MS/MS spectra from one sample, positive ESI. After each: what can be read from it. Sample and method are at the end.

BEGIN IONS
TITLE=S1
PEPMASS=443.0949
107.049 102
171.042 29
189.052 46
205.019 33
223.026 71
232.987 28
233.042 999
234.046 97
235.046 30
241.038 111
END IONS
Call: Tentative composition C20H20NaO10+. RT = 1.2 min

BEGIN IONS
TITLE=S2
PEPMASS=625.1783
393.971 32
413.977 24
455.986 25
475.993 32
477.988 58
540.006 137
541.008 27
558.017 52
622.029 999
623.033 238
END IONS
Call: Ion formula C28H33O16+; adduct and structure open. Some main peaks are unassigned, so the spectrum may be mixed. RT = 3.5 min

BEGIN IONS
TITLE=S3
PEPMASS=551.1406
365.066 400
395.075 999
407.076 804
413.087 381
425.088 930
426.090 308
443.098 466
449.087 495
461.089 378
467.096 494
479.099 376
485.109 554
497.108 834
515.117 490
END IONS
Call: Ion C25H27O14+, likely [M+H]+ of C25H26O14; structure open. RT = 3.6 min.
Ranked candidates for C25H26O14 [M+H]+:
- 6,8-Di-C-arabionopyranosylluteolin, O=c1cc(-c2ccc(O)c(O)c2)oc2c(C3OCC(O)C(O)C3O)c(O)c(C3OCC(O)C(O)C3O)c(O)c12 (0.20)
- something else (0.80)

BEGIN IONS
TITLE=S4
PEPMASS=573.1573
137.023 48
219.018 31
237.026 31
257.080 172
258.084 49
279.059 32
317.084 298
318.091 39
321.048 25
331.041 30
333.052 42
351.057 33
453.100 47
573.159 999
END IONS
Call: [M+Na]+ of C26H30O13; probably Isoliquiritin apioside, O=C(C=Cc1ccc(OC2OC(CO)C(O)C(O)C2OC2OCC(O)(CO)C2O)cc1)c1ccc(O)cc1O or a near isomer. RT = 3.7 min.
Ranked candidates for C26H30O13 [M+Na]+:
- Neoliquiritin 2''-apioside, O=C1CC(c2ccc(O)cc2)Oc2cc(OC3OC(CO)C(O)C(O)C3OC3OCC(O)(CO)C3O)ccc21 (0.19)
- Isoliquiritin apioside, O=C(C=Cc1ccc(OC2OC(CO)C(O)C(O)C2OC2OCC(O)(CO)C2O)cc1)c1ccc(O)cc1O (0.12)
- Licraside, O=C(C=Cc1ccc(O)cc1)c1ccc(OC2OC(CO)C(O)C(O)C2OC2OCC(O)(CO)C2O)cc1O (0.06)
- Liquiritin apioside, O=C1CC(c2ccc(OC3OC(CO)C(O)C(O)C3OC3OCC(O)(CO)C3O)cc2)Oc2cc(O)ccc21 (0.06)
- something else (0.57)

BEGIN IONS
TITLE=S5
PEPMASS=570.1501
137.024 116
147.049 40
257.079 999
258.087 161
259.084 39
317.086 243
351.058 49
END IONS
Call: Tentative formulas, best first: C21H34NO13P2+ (100% of fragment height). RT = 3.7 min

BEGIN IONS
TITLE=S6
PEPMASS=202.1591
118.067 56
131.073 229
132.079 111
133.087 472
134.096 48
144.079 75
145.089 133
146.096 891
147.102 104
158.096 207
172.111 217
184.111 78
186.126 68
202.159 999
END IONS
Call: Ion C14H20N+, likely [M+H]+ of C14H19N; structure open. RT = 3.9 min

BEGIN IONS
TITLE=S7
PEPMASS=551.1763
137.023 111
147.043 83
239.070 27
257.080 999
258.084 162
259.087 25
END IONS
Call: [M+H]+ of C26H30O13; probably Isoliquiritin apioside, O=C(C=Cc1ccc(OC2OC(CO)C(O)C(O)C2OC2OCC(O)(CO)C2O)cc1)c1ccc(O)cc1O or a near isomer. Likely class: Flavonoids. RT = 4.2 min.
Ranked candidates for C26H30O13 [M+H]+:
- Neoliquiritin 2''-apioside, O=C1CC(c2ccc(O)cc2)Oc2cc(OC3OC(CO)C(O)C(O)C3OC3OCC(O)(CO)C3O)ccc21 (0.26)
- Liquiritin apioside, O=C1CC(c2ccc(OC3OC(CO)C(O)C(O)C3OC3OCC(O)(CO)C3O)cc2)Oc2cc(O)ccc21 (0.16)
- Isoliquiritin apioside, O=C(C=Cc1ccc(OC2OC(CO)C(O)C(O)C2OC2OCC(O)(CO)C2O)cc1)c1ccc(O)cc1O (0.09)
- Liguiritigenin-7-O-apiosyl-4'-O-glucoside, O=C1CC(c2ccc(OC3OC(CO)C(O)C(O)C3O)cc2)Oc2cc(OC3OCC(O)(CO)C3O)ccc21 (0.05)
- something else (0.44)

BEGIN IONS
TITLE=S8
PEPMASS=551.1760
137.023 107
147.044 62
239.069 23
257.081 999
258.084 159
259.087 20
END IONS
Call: [M+H]+ of C26H30O13; probably Isoliquiritin apioside, O=C(C=Cc1ccc(OC2OC(CO)C(O)C(O)C2OC2OCC(O)(CO)C2O)cc1)c1ccc(O)cc1O or a near isomer. Likely class: Flavonoids. RT = 4.3 min.
Ranked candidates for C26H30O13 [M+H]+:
- Neoliquiritin 2''-apioside, O=C1CC(c2ccc(O)cc2)Oc2cc(OC3OC(CO)C(O)C(O)C3OC3OCC(O)(CO)C3O)ccc21 (0.26)
- Liquiritin apioside, O=C1CC(c2ccc(OC3OC(CO)C(O)C(O)C3OC3OCC(O)(CO)C3O)cc2)Oc2cc(O)ccc21 (0.16)
- Isoliquiritin apioside, O=C(C=Cc1ccc(OC2OC(CO)C(O)C(O)C2OC2OCC(O)(CO)C2O)cc1)c1ccc(O)cc1O (0.09)
- Liguiritigenin-7-O-apiosyl-4'-O-glucoside, O=C1CC(c2ccc(OC3OC(CO)C(O)C(O)C3O)cc2)Oc2cc(OC3OCC(O)(CO)C3O)ccc21 (0.05)
- something else (0.44)

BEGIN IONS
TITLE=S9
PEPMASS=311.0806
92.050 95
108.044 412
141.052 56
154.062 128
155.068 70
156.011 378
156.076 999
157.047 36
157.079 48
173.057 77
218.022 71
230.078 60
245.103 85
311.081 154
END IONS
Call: [M+H]+ of C12H14N4O4S, probably Sulfadimethoxine, COc1cc(NS(=O)(=O)c2ccc(N)cc2)nc(OC)n1. Likely class: Benzene and substituted derivatives. RT = 4.4 min.
Ranked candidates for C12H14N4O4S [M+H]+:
- Sulfadimethoxine, COc1cc(NS(=O)(=O)c2ccc(N)cc2)nc(OC)n1 (0.79)
- sulphamoprine, COc1cc(OC)nc(NS(=O)(=O)c2ccc(N)cc2)n1 (0.09)
- Sulfadoxine, COc1ncnc(NS(=O)(=O)c2ccc(N)cc2)c1OC (0.05)
- something else (0.07)

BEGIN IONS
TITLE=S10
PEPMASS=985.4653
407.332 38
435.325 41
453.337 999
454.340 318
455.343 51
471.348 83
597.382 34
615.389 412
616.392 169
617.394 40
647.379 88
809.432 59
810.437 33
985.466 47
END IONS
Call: [M+H]+ of C48H72O21; a weak lead is CC1(C(=O)OC2OC(CO)C(O)C(O)C2O)CCC2(C)CCC3(C)C(=CC(=O)C4C5(C)CCC(OC6OC(C(=O)O)C(O)C(O)C6OC6OC(C(=O)O)C(O)C(O)C6O)C(C)(C)C5CCC43C)C2C1 or something close to it. RT = 4.9 min.
Ranked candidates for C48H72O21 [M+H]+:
- CC1(C(=O)OC2OC(CO)C(O)C(O)C2O)CCC2(C)CCC3(C)C(=CC(=O)C4C5(C)CCC(OC6OC(C(=O)O)C(O)C(O)C6OC6OC(C(=O)O)C(O)C(O)C6O)C(C)(C)C5CCC43C)C2C1 (0.62)
- CC1(C(=O)O)CCC2(C)CCC3(C)C(=CC(=O)C4C5(C)CCC(OC6OC(C(=O)O)C(O)C(O)C6OC6OC(C(=O)O)C(O)C(O)C6OC6OC(CO)C(O)C(O)C6O)C(C)(C)C5CCC43C)C2C1 (0.06)
- CC12CCC(C)(C(=O)O)C(C3OC(CO)C(O)C(O)C3O)C1C1=CC(=O)C3C4(C)CCC(OC5OC(C(=O)O)C(O)C(O)C5OC5OC(C(=O)O)C(O)C(O)C5O)C(C)(C)C4CCC3(C)C1(C)CC2 (0.04)
- CC1(C(=O)O)CCC2(C)CCC3(C)C(=CC(=O)C4C5(C)CCC(OC6OC(C(=O)O)C(O)C(O)C6OC6OC(C(=O)O)C(OC7OC(CO)C(O)C(O)C7O)C(O)C6O)C(C)(C)C5CCC43C)C2C1 (0.03)
- something else (0.25)

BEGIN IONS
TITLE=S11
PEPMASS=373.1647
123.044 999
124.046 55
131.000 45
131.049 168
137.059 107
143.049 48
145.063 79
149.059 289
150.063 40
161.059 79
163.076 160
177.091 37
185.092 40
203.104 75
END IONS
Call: Ion C21H25O6+, likely [M+H]+ of C21H24O6; structure open. RT = 5.1 min

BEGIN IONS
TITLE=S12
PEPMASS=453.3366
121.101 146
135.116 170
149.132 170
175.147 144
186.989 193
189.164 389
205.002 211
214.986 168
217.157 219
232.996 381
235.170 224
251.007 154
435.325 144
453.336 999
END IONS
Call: Ion C30H45O3+, likely [M+H]+ of C30H44O3; structure open. RT = 5.6 min

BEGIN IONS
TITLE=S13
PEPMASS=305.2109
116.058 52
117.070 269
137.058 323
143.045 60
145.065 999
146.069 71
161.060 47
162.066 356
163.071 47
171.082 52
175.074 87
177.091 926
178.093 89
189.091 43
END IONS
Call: [M+H-H2O]+ of C19H30O4, probably 8-Gingerol, CCCCCCCC(O)CC(=O)CCc1ccc(O)c(OC)c1. Likely class: Phenols. RT = 6.6 min.
Ranked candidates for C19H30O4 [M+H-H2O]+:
- 8-Gingerol, CCCCCCCC(O)CC(=O)CCc1ccc(O)c(OC)c1 (0.73)
- something else (0.27)

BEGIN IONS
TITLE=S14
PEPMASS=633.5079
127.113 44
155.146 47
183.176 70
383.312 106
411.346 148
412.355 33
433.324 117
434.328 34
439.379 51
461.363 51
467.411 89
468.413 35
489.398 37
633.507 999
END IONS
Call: Tentative composition C37H70NaO6+. Another ion of the same compound would help confirm this. RT = 7.8 min

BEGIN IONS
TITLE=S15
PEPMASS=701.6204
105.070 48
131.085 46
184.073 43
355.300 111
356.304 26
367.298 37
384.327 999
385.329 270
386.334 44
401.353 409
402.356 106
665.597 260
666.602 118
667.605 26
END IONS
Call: Tentative composition C44H81N2O4+. Likely class: Fatty Acyls. RT = 9.6 min.
Ranked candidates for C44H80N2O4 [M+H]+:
- CCCCCCC(O)CCCCCCCCCCC(=O)NCc1cccc(CNC(=O)CCCCCCCCCCC(O)CCCCCC)c1 (0.28)
- CCCCCCC(O)CCCCCCCCCCC(=O)NCc1ccc(CNC(=O)CCCCCCCCCCC(O)CCCCCC)cc1 (0.17)
- CCCCCCCC(O)CCCCCCCCCC(=O)NCc1cccc(CNC(=O)CCCCCCCCCC(O)CCCCCCC)c1 (0.03)
- something else (0.52)

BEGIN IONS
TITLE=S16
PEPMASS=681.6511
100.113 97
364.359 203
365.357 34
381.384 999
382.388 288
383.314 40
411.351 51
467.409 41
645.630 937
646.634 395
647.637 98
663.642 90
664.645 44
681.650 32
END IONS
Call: [M+H]+ of C42H84N2O4; a weak lead is CCCCCCC(O)CCCCCCCCCCC(=O)NCCCCCCNC(=O)CCCCCCCCCCC(O)CCCCCC or something close to it. Likely class: Fatty Acyls. RT = 9.6 min.
Ranked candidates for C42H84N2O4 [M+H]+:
- CCCCCCC(O)CCCCCCCCCCC(=O)NCCCCCCNC(=O)CCCCCCCCCCC(O)CCCCCC (0.51)
- CCCCCCCCC(O)CCCCCCCCC(=O)NCCCCCCNC(=O)CCCCCCCCC(O)CCCCCCCC (0.04)
- something else (0.45)

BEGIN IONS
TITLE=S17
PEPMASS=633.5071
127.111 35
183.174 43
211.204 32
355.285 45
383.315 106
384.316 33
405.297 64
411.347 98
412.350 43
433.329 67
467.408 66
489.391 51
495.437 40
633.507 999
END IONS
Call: Ion C37H70NaO6+, likely [M+Na]+ of C37H70O6; structure open. Likely class: Glycerolipids. RT = 10.0 min

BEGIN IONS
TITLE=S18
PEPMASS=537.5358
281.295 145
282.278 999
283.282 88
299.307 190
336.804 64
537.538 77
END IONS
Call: [M+H]+ of C34H68N2O2; a weak lead is N-[2-(hexadecanoylamino)ethyl]hexadecanamide, CCCCCCCCCCCCCCCC(=O)NCCNC(=O)CCCCCCCCCCCCCCC or something close to it. Likely class: Fatty Acyls. RT = 10.9 min.
Ranked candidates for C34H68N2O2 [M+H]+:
- N-[2-(hexadecanoylamino)ethyl]hexadecanamide, CCCCCCCCCCCCCCCC(=O)NCCNC(=O)CCCCCCCCCCCCCCC (0.68)
- something else (0.32)

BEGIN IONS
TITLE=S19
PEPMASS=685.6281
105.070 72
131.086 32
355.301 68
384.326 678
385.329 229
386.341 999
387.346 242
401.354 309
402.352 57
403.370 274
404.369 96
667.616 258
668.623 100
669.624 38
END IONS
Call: Tentative composition C44H81N2O3+. RT = 11.0 min.
Ranked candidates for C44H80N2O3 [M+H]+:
- CCCCCCCCCCCCCCCCCC(=O)NCc1cccc(CNC(=O)CCCCCCCCCCC(O)CCCCCC)c1 (0.26)
- something else (0.74)

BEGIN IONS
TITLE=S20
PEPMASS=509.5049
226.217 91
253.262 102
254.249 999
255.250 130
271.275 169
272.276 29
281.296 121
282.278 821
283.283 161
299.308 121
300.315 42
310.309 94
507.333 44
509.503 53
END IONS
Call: [M+H]+ of C32H64N2O2; a weak lead is N-[2-(tetradecanoylamino)ethyl]hexadecanamide, CCCCCCCCCCCCCCCC(=O)NCCNC(=O)CCCCCCCCCCCCC or something close to it. Likely class: Fatty Acyls. RT = 11.1 min.
Ranked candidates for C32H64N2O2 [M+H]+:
- N-[2-(tetradecanoylamino)ethyl]hexadecanamide, CCCCCCCCCCCCCCCC(=O)NCCNC(=O)CCCCCCCCCCCCC (0.50)
- something else (0.50)

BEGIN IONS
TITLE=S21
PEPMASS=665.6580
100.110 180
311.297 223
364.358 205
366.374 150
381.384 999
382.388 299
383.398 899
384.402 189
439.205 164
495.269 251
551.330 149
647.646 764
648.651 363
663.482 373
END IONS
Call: Tentative formulas, best first: C42H85N2O3+ (43% of fragment height). If right, neutral C42H84N2O3, [M+H]+. Neutral losses: H2O to 647.646. RT = 11.4 min

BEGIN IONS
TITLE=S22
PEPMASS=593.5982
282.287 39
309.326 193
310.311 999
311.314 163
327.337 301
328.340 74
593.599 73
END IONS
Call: [M+H]+ of C38H76N2O2; probably CCCCCCCCCCCCCCCCCC(=O)NCCNC(=O)CCCCCCCCCCCCCCCCC or a near isomer. Likely class: Fatty Acyls. RT = 11.9 min.
Ranked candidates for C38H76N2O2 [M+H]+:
- CCCCCCCCCCCCCCCCCC(=O)NCCNC(=O)CCCCCCCCCCCCCCCCC (0.75)
- something else (0.25)

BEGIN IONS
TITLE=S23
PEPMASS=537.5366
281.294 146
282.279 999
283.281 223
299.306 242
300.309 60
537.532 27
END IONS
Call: [M+H]+ of C34H68N2O2; a weak lead is N-[2-(hexadecanoylamino)ethyl]hexadecanamide, CCCCCCCCCCCCCCCC(=O)NCCNC(=O)CCCCCCCCCCCCCCC or something close to it. Likely class: Fatty Acyls. RT = 12.0 min.
Ranked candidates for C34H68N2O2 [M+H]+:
- N-[2-(hexadecanoylamino)ethyl]hexadecanamide, CCCCCCCCCCCCCCCC(=O)NCCNC(=O)CCCCCCCCCCCCCCC (0.68)
- something else (0.32)

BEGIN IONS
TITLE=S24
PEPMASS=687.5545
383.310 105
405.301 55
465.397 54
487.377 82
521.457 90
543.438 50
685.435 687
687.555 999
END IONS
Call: Ion formula C41H76NaO6+; adduct and structure open. RT = 12.3 min

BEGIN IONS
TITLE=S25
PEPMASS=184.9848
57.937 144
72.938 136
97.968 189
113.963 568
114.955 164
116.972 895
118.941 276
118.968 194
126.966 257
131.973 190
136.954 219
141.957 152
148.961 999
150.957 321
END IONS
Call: Likely inorganic or metal-containing ion. RT = 13.3 min

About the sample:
Source given for the study: food metagenome
Instrument: maXis
Extract: ethanol-water
Material: beverage
Method: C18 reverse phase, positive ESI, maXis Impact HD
Study: GFOP - Food - Plate1-26;28
